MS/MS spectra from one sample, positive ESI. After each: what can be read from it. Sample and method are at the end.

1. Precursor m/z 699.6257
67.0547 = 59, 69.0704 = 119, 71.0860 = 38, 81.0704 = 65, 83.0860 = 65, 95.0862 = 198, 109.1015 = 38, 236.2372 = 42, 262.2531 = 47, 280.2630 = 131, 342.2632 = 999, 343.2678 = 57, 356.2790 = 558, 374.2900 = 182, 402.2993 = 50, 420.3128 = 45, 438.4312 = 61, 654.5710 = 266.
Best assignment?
Neutral losses: C2H7N to 654.5710. Fragments with one fitting formula: 95.0862 C7H11+, 83.0860 C6H11+, 81.0704 C6H9+, 69.0704 C5H9+, 67.0547 C5H7+. Observed at 15.7 min.

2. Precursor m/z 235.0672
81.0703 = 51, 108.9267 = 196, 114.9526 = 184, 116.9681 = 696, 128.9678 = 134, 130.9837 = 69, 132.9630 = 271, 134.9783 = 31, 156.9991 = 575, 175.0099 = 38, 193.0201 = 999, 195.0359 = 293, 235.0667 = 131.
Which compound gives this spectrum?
Neutral losses: C3H6 to 193.0201. Observed at 21.4 min.

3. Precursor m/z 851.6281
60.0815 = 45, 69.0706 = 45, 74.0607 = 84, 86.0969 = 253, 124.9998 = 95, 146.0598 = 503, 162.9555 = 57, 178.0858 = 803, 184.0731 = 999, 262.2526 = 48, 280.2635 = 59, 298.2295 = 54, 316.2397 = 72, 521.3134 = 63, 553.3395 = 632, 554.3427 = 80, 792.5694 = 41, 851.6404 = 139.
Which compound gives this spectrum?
Tentative composition C48H88N2O8P+. Another ion of the same compound would help confirm this. Confidence 0.56. Observed at 16.0 min.

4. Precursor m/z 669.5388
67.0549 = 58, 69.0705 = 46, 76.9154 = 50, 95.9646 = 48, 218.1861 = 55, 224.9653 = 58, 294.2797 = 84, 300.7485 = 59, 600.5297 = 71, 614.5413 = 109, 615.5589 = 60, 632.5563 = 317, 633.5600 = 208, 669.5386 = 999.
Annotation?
Likely inorganic or metal-containing ion. Confidence 0.65. Observed at 16.0 min.

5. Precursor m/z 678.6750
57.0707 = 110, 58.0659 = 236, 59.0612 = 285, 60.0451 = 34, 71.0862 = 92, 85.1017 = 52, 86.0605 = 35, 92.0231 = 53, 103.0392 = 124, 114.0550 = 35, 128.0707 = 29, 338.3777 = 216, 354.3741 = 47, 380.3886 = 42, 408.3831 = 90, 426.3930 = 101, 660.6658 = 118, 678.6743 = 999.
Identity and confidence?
Neutral losses: H2O to 660.6658. Fragments: 103.0392 C4H7O3+, 58.0659 C3H8N+. Tentative composition C44H88NO3+. Confidence 0.69. Observed at 18.7 min.

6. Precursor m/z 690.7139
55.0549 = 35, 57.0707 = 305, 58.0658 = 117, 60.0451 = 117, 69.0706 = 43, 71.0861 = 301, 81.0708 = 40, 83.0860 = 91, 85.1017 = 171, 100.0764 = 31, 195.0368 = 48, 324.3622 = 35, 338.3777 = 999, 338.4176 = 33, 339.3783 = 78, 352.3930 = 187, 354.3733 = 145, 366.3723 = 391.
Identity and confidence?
Fragments with one fitting formula: 85.1017 C6H13+, 83.0860 C6H11+, 71.0861 C5H11+, 58.0658 C3H8N+. Observed at 19.9 min.

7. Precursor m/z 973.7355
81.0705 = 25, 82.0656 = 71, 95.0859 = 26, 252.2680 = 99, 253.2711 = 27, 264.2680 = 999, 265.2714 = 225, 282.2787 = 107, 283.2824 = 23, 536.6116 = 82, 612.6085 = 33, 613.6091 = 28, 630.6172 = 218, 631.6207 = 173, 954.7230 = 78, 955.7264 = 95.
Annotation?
Tentative composition C57H102N2O8P+. Observed at 15.8 min.

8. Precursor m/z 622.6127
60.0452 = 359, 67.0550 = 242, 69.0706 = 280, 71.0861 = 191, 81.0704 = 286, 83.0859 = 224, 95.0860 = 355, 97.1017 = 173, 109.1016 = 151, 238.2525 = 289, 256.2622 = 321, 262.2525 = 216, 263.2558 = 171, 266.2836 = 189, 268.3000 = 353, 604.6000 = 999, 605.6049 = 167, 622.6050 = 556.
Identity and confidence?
Fragments with one fitting formula: 95.0860 C7H11+, 83.0859 C6H11+, 81.0704 C6H9+, 71.0861 C5H11+, 69.0706 C5H9+. Observed at 16.3 min.

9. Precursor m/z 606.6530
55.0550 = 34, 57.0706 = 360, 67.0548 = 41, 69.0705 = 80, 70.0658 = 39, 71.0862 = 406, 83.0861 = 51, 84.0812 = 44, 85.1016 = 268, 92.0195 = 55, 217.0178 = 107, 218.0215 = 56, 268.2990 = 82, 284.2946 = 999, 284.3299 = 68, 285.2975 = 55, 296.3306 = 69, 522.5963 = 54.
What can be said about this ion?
Fragments with one fitting formula: 85.1016 C6H13+, 83.0861 C6H11+, 71.0862 C5H11+, 69.0705 C5H9+. Observed at 18.0 min.

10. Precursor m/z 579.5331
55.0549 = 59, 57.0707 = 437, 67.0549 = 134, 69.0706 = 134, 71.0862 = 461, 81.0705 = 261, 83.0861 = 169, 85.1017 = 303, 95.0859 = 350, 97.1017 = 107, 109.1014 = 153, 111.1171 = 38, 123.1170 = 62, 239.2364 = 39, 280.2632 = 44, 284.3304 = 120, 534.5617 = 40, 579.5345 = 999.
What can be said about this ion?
Peaks explained: 95.0859 C7H11+, 85.1017 C6H13+, 83.0861 C6H11+, 81.0705 C6H9+, 71.0862 C5H11+, 57.0707 C4H9+. Likely formula C37H72O5 ([M+H-H2O]+, ion C37H71O4+). Confidence 0.85. Observed at 16.5 min.

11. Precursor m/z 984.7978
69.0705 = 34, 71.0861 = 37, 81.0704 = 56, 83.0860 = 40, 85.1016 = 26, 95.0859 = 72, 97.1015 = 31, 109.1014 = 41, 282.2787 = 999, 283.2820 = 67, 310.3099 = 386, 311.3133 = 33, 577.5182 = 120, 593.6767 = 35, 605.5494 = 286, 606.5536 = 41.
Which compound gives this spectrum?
Peaks explained: 109.1014 C8H13+, 95.0859 C7H11+, 83.0860 C6H11+, 81.0704 C6H9+. Tentative composition C57H111NO9P+. Observed at 17.0 min.

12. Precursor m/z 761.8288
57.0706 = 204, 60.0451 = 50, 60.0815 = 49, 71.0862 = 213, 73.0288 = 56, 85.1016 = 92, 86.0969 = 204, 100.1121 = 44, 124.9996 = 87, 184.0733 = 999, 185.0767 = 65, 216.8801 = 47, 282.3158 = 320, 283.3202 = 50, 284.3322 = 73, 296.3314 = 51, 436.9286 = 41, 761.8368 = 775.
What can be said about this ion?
Fragments with one fitting formula: 86.0969 C5H12N+, 85.1016 C6H13+, 73.0288 C3H5O2+, 71.0862 C5H11+, 57.0706 C4H9+. Observed at 20.3 min.

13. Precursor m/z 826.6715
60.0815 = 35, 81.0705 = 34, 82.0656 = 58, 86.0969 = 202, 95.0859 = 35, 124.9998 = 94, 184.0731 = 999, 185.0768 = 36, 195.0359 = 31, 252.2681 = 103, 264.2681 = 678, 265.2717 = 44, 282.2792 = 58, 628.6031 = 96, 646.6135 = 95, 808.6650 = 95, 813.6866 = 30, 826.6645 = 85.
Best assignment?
Fragments with one fitting formula: 86.0969 C5H12N+, 82.0656 C5H8N+. Observed at 15.9 min.

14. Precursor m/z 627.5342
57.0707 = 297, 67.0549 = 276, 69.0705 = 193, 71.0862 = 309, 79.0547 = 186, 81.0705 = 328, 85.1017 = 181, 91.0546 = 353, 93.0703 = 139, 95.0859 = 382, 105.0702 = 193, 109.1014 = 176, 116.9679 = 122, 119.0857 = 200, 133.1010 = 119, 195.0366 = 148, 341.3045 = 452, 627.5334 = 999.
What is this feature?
Fragments: 95.0859 C7H11+, 91.0546 C7H7+, 81.0705 C6H9+. Tentative composition C41H71O4+. Confidence 0.51. Observed at 17.3 min.

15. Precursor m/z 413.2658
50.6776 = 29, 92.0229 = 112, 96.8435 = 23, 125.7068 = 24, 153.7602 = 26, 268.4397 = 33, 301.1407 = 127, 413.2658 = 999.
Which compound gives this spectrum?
Likely formula C24H38O4 ([M+Na]+, ion C24H38NaO4+). This scan alone may not settle the call. Confidence 0.87. Observed at 22.2 min.
Ranked candidates for C24H38O4 [M+Na]+: Dioctyl Phthalate, CCCCCCCCOC(=O)c1ccccc1C(=O)OCCCCCCCC (43%); Diisooctyl phthalate, CC(C)CCCCCOC(=O)c1ccccc1C(=O)OCCCCCC(C)C (10%); CCCCCCC(C)OC(=O)c1ccccc1C(=O)OC(C)CCCCCC (5%); bis(2-methylheptyl) benzene-1,2-dicarboxylate, CCCCCC(C)COC(=O)c1ccccc1C(=O)OCC(C)CCCCC (3%); other (39%)

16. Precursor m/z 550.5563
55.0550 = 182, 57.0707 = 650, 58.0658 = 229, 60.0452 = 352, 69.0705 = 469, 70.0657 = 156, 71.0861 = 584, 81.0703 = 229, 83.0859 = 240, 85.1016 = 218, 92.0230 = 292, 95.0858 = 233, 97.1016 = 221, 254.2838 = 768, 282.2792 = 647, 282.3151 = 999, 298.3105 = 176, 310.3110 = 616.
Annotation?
Fragments with one fitting formula: 95.0858 C7H11+, 83.0859 C6H11+, 81.0703 C6H9+, 71.0861 C5H11+, 69.0705 C5H9+. Observed at 18.1 min.

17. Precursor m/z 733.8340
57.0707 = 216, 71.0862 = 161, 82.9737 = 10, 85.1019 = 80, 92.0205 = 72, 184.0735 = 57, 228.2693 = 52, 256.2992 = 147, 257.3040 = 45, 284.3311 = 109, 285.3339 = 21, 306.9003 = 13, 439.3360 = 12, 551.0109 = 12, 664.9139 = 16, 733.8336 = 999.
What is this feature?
Fragments with one fitting formula: 85.1019 C6H13+, 71.0862 C5H11+. Observed at 19.9 min.

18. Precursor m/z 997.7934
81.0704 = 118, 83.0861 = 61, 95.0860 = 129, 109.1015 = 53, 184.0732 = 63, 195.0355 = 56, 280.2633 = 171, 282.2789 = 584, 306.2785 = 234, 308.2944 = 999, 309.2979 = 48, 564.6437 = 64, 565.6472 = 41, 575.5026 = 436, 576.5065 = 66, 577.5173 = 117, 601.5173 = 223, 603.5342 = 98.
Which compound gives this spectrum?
Fragments with one fitting formula: 109.1015 C8H13+, 95.0860 C7H11+, 83.0861 C6H11+, 81.0704 C6H9+. Observed at 16.4 min.

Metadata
Species: Homo sapiens
Acquired on: Q-Exactive MS
Study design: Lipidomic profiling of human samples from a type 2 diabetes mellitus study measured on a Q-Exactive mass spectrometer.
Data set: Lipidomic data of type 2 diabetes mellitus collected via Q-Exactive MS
Keywords: metabolomics
Accession: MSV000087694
